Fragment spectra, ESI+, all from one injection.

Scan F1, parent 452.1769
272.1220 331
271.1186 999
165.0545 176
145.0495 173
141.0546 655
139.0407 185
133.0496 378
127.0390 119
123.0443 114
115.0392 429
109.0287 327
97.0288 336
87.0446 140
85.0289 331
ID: [M+NH4]+ of C18H26O12; a weak lead is COc1cc(OC2OC(COC3OCC(O)(CO)C3O)C(O)C(O)C2O)ccc1O or something close to it. Observed at 0.6 min.
Peaks: 271.1186 = C13H19O6+ | 165.0545 = C9H9O3+ | 145.0495 = C6H9O4+ | 141.0546 = C7H9O3+ | 133.0496 = C5H9O4+ | 127.0390 = C6H7O3+ | 123.0443 = C7H7O2+ | 115.0392 = C5H7O3+ | 109.0287 = C6H5O2+ | 97.0288 = C5H5O2+ | 87.0446 = C4H7O2+ | 85.0289 = C4H5O2+

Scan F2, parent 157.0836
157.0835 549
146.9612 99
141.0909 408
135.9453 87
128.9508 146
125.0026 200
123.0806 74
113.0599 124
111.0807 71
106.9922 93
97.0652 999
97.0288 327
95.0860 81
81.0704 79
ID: Ion formula probably C6H14NaO3+. The call may need more than this one scan. Observed at 0.7 min.

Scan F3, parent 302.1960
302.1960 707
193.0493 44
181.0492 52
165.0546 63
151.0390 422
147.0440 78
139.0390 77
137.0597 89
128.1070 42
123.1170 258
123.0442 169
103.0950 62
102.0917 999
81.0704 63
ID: [M+H]+ of C15H27NO5, probably CC1(C)CC(OC(=O)CCC(=O)O)CC(C)(C)N1CCO. Observed at 0.9 min.
Peaks: 302.1960 = C15H28NO5+ (precursor) | 165.0546 = C9H9O3+ | 151.0390 = C8H7O3+ | 147.0440 = C9H7O2+ | 139.0390 = C7H7O3+ | 137.0597 = C8H9O2+ | 128.1070 = C7H14NO+ | 123.1170 = C9H15+ | 123.0442 = C7H7O2+ | 102.0917 = C5H12NO+ | 81.0704 = C6H9+
Structure candidates for C15H27NO5 [M+H]+, most likely first: CC1(C)CC(OC(=O)CCC(=O)O)CC(C)(C)N1CCO, p=0.71 | something else, p=0.29

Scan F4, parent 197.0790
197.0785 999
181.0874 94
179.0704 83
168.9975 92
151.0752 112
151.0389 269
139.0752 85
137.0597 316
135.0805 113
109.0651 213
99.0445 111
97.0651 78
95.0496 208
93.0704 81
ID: Likely formula C8H14O4 ([M+Na]+, ion C8H14NaO4+). This ion alone may not settle the call. Observed at 0.6 min.
Peaks: 197.0785 = C8H14NaO4+ (precursor) | 139.0752 = C8H11O2+ | 137.0597 = C8H9O2+ | 109.0651 = C7H9O+ | 99.0445 = C5H7O2+ | 97.0651 = C6H9O+ | 95.0496 = C6H7O+ | 93.0704 = C7H9+

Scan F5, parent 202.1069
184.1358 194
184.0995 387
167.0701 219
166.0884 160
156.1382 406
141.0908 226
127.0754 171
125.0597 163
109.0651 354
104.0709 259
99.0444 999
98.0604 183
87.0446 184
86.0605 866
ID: Tentatively 4-(4-oxopentanoylamino)butanoic acid, CC(=O)CCC(=O)NCCCC(=O)O (C9H15NO4, [M+H]+). Observed at 0.8 min.
Peaks: 167.0701 = C9H11O3+ | 141.0908 = C8H13O2+ | 127.0754 = C7H11O2+ | 125.0597 = C7H9O2+ | 109.0651 = C7H9O+ | 104.0709 = C4H10NO2+ | 99.0444 = C5H7O2+ | 98.0604 = C5H8NO+ | 87.0446 = C4H7O2+ | 86.0605 = C4H8NO+
Structure candidates for C9H15NO4 [M+H]+, most likely first: 4-(4-oxopentanoylamino)butanoic acid, CC(=O)CCC(=O)NCCCC(=O)O, p=0.62 | something else, p=0.38

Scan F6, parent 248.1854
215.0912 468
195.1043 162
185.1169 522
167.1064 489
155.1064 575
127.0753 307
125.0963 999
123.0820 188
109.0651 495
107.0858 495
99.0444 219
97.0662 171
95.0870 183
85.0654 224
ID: Likely formula C12H22O4 ([M+NH4]+, ion C12H26NO4+). Observed at 0.7 min.
Peaks: 185.1169 = C10H17O3+ | 167.1064 = C10H15O2+ | 155.1064 = C9H15O2+ | 127.0753 = C7H11O2+ | 109.0651 = C7H9O+ | 107.0858 = C8H11+ | 99.0444 = C5H7O2+ | 85.0654 = C5H9O+

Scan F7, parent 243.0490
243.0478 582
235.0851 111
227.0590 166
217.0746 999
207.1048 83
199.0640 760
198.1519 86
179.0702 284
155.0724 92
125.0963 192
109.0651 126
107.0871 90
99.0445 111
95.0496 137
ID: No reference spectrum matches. Formula: undetermined. Fragments with one fitting formula: 109.0651 C7H9O+, 99.0445 C5H7O2+, 95.0496 C6H7O+. Observed at 0.9 min.

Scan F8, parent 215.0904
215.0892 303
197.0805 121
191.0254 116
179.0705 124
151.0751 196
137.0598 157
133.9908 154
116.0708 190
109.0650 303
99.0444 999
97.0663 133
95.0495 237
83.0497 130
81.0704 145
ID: Ion formula probably C10H15O5+. This ion alone may not settle the call. Observed at 0.5 min.
Peaks: 215.0892 = C10H15O5+ (precursor) | 197.0805 = C10H13O4+ | 179.0705 = C10H11O3+ | 151.0751 = C9H11O2+ | 137.0598 = C8H9O2+ | 109.0650 = C7H9O+ | 99.0444 = C5H7O2+ | 95.0495 = C6H7O+ | 83.0497 = C5H7O+ | 81.0704 = C6H9+

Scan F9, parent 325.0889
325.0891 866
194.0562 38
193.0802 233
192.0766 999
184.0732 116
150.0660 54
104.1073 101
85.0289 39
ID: Ion formula probably C13H18NaO8+. Observed at 0.5 min.
Peaks: 325.0891 = C13H18NaO8+ (precursor) | 184.0732 = C9H12O4+•

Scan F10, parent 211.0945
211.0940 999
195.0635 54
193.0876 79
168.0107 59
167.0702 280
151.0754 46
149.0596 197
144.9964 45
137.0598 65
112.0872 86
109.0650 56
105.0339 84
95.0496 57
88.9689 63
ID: Ion formula probably C9H16NaO4+. The call may need more than this one scan. Observed at 0.6 min.

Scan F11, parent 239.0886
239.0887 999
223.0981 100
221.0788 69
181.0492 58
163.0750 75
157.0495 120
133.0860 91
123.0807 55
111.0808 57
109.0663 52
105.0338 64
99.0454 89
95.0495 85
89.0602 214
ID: Ion formula probably C10H16NaO5+. A better scan would help confirm this. Observed at 0.9 min.

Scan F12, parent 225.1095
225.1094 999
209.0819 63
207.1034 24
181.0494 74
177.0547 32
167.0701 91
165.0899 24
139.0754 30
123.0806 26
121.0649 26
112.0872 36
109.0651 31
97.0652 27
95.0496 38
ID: Likely formula C10H18O4 ([M+Na]+, ion C10H18NaO4+). Observed at 0.7 min.

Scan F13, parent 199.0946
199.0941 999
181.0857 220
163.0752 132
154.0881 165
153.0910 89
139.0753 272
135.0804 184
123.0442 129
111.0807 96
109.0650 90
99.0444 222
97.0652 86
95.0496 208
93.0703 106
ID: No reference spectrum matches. Formula: undetermined. Fragments with one fitting formula: 123.0442 C7H7O2+. Observed at 0.8 min.

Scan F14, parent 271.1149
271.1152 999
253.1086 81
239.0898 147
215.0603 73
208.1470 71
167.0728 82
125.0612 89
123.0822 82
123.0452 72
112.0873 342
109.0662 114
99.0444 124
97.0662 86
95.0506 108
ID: Likely inorganic or metal-containing ion. A better scan would help confirm this. Observed at 0.9 min.

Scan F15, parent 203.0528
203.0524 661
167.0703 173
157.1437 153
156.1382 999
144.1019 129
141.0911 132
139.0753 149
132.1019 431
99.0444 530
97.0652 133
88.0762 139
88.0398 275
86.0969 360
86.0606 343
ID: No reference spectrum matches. Formula: undetermined. Observed at 0.6 min.

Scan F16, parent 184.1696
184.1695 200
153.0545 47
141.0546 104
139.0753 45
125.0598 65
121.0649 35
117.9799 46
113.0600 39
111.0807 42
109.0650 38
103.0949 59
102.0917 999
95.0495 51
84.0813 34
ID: Likely formula C11H21NO ([M+H]+, ion C11H22NO+). Observed at 0.6 min.
Peaks: 184.1695 = C11H22NO+ (precursor) | 111.0807 = C7H11O+ | 102.0917 = C5H12NO+ | 95.0495 = C6H7O+

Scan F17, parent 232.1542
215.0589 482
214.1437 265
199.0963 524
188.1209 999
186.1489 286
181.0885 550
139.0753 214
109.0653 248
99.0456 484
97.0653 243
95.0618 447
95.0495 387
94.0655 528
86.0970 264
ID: Ion formula probably C11H22NO4+. Some main peaks are unassigned, so the spectrum may be mixed. Observed at 0.8 min.

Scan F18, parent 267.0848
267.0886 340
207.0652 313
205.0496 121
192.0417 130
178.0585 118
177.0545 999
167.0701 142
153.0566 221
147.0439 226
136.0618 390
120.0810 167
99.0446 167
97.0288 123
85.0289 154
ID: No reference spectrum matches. Formula: undetermined. Mass differences fit C2H4O2 to 207.0652. Fragments with one fitting formula: 136.0618 C5H6N5+, 120.0810 C8H10N+, 99.0446 C5H7O2+, 97.0288 C5H5O2+, 85.0289 C4H5O2+. Commonly read as 136.0618 (protonated adenine), 120.0810 (phenylalanine immonium), though other structures fit. Observed at 0.6 min.

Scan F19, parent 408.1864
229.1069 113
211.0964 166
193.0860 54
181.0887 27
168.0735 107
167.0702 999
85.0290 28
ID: [M+NH4]+ of C17H26O10; a weak lead is COc1cc(CC(O)CO)cc(OC)c1OC1OC(CO)C(O)C(O)C1O or something close to it. Observed at 0.8 min.
Peaks: 229.1069 = C11H17O5+ | 211.0964 = C11H15O4+ | 193.0860 = C11H13O3+ | 167.0702 = C9H11O3+
Structure candidates for C17H26O10 [M+NH4]+, most likely first: COc1cc(CC(O)CO)cc(OC)c1OC1OC(CO)C(O)C(O)C1O, p=0.53 | Todatriol glucoside, COc1cc(CC(O)COC2OC(CO)C(O)C(O)C2O)cc(O)c1OC, p=0.10 | COc1cc(CC(O)COC2OC(CO)C(O)C(O)C2O)cc(OC)c1O, p=0.06 | something else, p=0.31

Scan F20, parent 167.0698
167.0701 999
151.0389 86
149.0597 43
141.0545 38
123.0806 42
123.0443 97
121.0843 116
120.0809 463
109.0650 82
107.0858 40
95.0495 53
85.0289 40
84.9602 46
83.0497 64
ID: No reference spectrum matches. Formula: undetermined. Fragments with one fitting formula: 141.0545 C7H9O3+, 123.0443 C7H7O2+, 109.0650 C7H9O+, 107.0858 C8H11+, 95.0495 C6H7O+, 85.0289 C4H5O2+, 83.0497 C5H7O+. Observed at 0.6 min.

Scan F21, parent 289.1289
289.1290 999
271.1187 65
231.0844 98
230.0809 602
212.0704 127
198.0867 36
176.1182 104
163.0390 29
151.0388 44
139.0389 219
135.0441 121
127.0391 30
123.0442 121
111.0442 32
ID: Likely formula C14H16N4O3 ([M+H]+, ion C14H17N4O3+). Observed at 0.7 min.
Peaks: 289.1290 = C14H17N4O3+ (precursor) | 271.1187 = C14H15N4O2+ | 230.0809 = C13H12NO3+ | 212.0704 = C13H10NO2+ | 198.0867 = C8H12N3O3+ | 176.1182 = C10H14N3+ | 163.0390 = C9H7O3+ | 151.0388 = C8H7O3+ | 139.0389 = C7H7O3+ | 135.0441 = C8H7O2+ | 127.0391 = C6H7O3+ | 123.0442 = C7H7O2+ | 111.0442 = C6H7O2+

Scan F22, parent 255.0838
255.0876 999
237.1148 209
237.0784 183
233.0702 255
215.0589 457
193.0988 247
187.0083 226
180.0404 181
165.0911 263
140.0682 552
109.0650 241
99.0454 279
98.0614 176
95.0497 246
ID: The ion is C10H16NaO6+. This ion alone may not settle the call. Observed at 0.7 min.

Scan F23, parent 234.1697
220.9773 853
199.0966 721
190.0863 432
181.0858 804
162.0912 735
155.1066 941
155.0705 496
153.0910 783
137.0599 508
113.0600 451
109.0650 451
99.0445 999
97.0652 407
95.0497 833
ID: Likely formula C11H20O4 ([M+NH4]+, ion C11H24NO4+). Some main peaks are unassigned, so the spectrum may be mixed. Observed at 0.6 min.

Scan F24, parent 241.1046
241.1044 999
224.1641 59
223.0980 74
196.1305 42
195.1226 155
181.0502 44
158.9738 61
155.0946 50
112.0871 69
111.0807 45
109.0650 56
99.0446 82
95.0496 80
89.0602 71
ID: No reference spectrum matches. Formula: undetermined. Fragments with one fitting formula: 112.0871 C5H10N3+, 111.0807 C7H11O+, 99.0446 C5H7O2+, 89.0602 C4H9O2+. Commonly read as 89.0602 (polyethylene glycol unit), though other structures fit. Observed at 0.6 min.

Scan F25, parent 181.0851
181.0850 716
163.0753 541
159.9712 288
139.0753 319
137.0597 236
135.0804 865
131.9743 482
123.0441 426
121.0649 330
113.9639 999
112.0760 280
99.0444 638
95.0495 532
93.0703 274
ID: The ion is C10H13O3+. Observed at 0.7 min.
Peaks: 181.0850 = C10H13O3+ (precursor) | 163.0753 = C10H11O2+ | 139.0753 = C8H11O2+ | 137.0597 = C8H9O2+ | 123.0441 = C7H7O2+ | 121.0649 = C8H9O+ | 99.0444 = C5H7O2+ | 95.0495 = C6H7O+ | 93.0703 = C7H9+

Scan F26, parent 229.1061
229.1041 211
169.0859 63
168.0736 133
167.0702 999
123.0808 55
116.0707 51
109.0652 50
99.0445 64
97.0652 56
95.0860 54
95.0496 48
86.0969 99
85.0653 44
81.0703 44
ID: Likely formula C11H16O5 ([M+H]+, ion C11H17O5+). Observed at 0.8 min.
Peaks: 169.0859 = C9H13O3+ | 167.0702 = C9H11O3+ | 109.0652 = C7H9O+ | 99.0445 = C5H7O2+ | 97.0652 = C6H9O+ | 95.0860 = C7H11+ | 95.0496 = C6H7O+ | 85.0653 = C5H9O+ | 81.0703 = C6H9+

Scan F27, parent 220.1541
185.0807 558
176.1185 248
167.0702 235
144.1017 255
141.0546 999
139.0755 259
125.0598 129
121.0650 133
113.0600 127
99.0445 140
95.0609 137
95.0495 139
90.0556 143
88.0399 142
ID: The ion is C10H22NO4+. This ion alone may not settle the call. Some main peaks are unassigned, so the spectrum may be mixed. Observed at 0.6 min.

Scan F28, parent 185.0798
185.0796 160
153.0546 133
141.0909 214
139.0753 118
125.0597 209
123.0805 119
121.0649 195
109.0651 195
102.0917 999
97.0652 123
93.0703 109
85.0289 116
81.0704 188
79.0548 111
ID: Likely formula C9H12O4 ([M+H]+, ion C9H13O4+). Observed at 0.7 min.
Peaks: 185.0796 = C9H13O4+ (precursor) | 153.0546 = C8H9O3+ | 141.0909 = C8H13O2+ | 139.0753 = C8H11O2+ | 125.0597 = C7H9O2+ | 121.0649 = C8H9O+ | 109.0651 = C7H9O+ | 97.0652 = C6H9O+ | 93.0703 = C7H9+ | 85.0289 = C4H5O2+ | 81.0704 = C6H9+ | 79.0548 = C6H7+
Structure candidates for C9H12O4 [M+H]+, most likely first: Vanylglycol, COc1cc(C(O)CO)ccc1O, p=0.15 | something else, p=0.85

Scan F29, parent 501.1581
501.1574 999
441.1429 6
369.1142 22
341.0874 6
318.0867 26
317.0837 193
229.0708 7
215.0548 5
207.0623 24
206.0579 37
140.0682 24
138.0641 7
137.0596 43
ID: [M+Na]+ of C20H30O13; a weak lead is COc1cc(OC)c(OC2OC(COC3OCC(O)(CO)C3O)C(O)C(O)C2O)c(OC)c1 or something close to it. Class: Organooxygen compounds. Observed at 0.7 min.
Peaks: 501.1574 = C20H30NaO13+ (precursor) | 369.1142 = C15H22NaO9+ | 317.0837 = C11H18NaO9+ | 207.0623 = C9H12NaO4+ | 206.0579 = C11H10O4+• | 137.0596 = C8H9O2+

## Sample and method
Source given for the study: drinking fountain
Mass spectrometer: Q Exactive
Preparation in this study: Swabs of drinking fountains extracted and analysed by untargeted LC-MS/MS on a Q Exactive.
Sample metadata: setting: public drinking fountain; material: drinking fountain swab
Title: Wide MS Course Human Habitat Group 5
Tags: Metabolomics, Meta-metabolimcs
